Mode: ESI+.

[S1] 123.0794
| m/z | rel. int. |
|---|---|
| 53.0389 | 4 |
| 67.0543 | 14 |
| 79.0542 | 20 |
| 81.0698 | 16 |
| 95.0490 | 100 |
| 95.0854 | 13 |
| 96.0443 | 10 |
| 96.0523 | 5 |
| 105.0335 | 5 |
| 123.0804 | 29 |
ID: Ion C8H11O+, likely [M+H]+ of C8H10O; structure open. Retention 13 s.
Peak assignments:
- 95.0854 C7H11+
- 95.0490 C6H7O+
- 81.0698 C6H9+
- 79.0542 C6H7+
- 67.0543 C5H7+

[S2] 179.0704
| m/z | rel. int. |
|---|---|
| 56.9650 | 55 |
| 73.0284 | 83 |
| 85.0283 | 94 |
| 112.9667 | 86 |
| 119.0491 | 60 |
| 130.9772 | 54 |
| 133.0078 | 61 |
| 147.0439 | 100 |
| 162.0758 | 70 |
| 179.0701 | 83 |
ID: Mass differences fit CH4O to 147.0439, C2H4O2 to 119.0491. Fragments with one fitting formula: 85.0283 C4H5O2+, 73.0284 C3H5O2+. Retention 15 s.

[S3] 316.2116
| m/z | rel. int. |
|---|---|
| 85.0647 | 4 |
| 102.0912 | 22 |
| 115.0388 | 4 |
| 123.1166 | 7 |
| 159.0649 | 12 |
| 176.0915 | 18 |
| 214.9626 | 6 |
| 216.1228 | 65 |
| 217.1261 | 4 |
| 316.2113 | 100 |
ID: Tentatively COC(=O)CCC(=O)OCCN1C(C)(C)CC(O)CC1(C)C (C16H29NO5, [M+H]+). Retention 18 s.
Chance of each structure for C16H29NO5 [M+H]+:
- COC(=O)CCC(=O)OCCN1C(C)(C)CC(O)CC1(C)C, p=0.63
- C=C(CC(=O)OC)OOCCN1C(C)(C)CC(O)CC1(C)C, p=0.06
- COC(=O)CCC(=O)OCCN1C(C)(C)CCC(O)C1(C)C, p=0.03
- none of these, p=0.28
Peak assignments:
- 316.2113 precursor
- 216.1228 C10H18NO4+
- 176.0915 C7H14NO4+
- 159.0649 C7H11O4+
- 123.1166 C9H15+
- 115.0388 C5H7O3+
- 102.0912 C5H12NO+
- 85.0647 C5H9O+

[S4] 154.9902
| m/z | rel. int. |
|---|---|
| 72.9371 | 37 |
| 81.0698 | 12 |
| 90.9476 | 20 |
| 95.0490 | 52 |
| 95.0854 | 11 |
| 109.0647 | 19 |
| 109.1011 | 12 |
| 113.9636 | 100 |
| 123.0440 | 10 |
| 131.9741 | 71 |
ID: Likely iron adduct ion: FeC4H7N2O+. Retention 22 s.

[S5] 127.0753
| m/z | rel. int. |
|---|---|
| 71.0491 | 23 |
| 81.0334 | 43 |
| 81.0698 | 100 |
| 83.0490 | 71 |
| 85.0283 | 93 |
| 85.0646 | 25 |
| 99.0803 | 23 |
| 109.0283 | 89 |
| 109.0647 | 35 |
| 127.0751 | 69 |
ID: Ion C7H11O2+, likely [M+H]+ of C7H10O2; structure open. Retention 27 s.
Peak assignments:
- 127.0751 precursor
- 109.0647 C7H9O+
- 99.0803 C6H11O+
- 85.0646 C5H9O+
- 85.0283 C4H5O2+
- 83.0490 C5H7O+
- 81.0698 C6H9+
- 81.0334 C5H5O+
- 71.0491 C4H7O+

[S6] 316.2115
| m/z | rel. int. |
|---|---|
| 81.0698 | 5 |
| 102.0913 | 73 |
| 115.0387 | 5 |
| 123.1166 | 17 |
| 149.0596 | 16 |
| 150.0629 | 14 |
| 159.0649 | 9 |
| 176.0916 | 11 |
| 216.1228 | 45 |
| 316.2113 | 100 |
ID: [M+H]+ of C16H29NO5; a weak lead is COC(=O)CCC(=O)OCCN1C(C)(C)CC(O)CC1(C)C or something close to it. Retention 29 s.
Chance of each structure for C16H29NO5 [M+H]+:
- COC(=O)CCC(=O)OCCN1C(C)(C)CC(O)CC1(C)C, p=0.45
- C=C(CC(=O)OC)OOCCN1C(C)(C)CC(O)CC1(C)C, p=0.05
- none of these, p=0.50
Peak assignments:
- 316.2113 precursor
- 216.1228 C10H18NO4+
- 176.0916 C7H14NO4+
- 159.0649 C7H11O4+
- 149.0596 C9H9O2+
- 123.1166 C9H15+
- 115.0387 C5H7O3+
- 102.0913 C5H12NO+
- 81.0698 C6H9+

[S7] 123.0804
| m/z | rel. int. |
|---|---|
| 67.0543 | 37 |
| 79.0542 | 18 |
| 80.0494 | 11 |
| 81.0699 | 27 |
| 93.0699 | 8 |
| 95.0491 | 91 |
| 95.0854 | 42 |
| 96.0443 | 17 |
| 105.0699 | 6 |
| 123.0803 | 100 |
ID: Ion C8H11O+, likely [M+H]+ of C8H10O; structure open. Retention 30 s.
Peak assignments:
- 105.0699 C8H9+
- 95.0854 C7H11+
- 95.0491 C6H7O+
- 93.0699 C7H9+
- 81.0699 C6H9+
- 79.0542 C6H7+
- 67.0543 C5H7+

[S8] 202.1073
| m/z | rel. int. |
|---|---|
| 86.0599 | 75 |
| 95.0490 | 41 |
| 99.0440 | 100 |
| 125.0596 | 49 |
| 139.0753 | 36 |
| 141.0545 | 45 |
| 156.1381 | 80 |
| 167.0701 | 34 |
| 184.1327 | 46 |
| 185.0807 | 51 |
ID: Tentatively 4-(4-oxopentanoylamino)butanoic acid, CC(=O)CCC(=O)NCCCC(=O)O (C9H15NO4, [M+H]+). Retention 31 s.
Chance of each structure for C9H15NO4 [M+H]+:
- 4-(4-oxopentanoylamino)butanoic acid, CC(=O)CCC(=O)NCCCC(=O)O, p=0.61
- none of these, p=0.39
Peak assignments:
- 185.0807 C9H13O4+
- 167.0701 C9H11O3+
- 141.0545 C7H9O3+
- 139.0753 C8H11O2+
- 125.0596 C7H9O2+
- 99.0440 C5H7O2+
- 95.0490 C6H7O+
- 86.0599 C4H8NO+

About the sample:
Instrument: Q Exactive
Run type: blank
Method: C18 positive ESI Q Exactive Plus
Data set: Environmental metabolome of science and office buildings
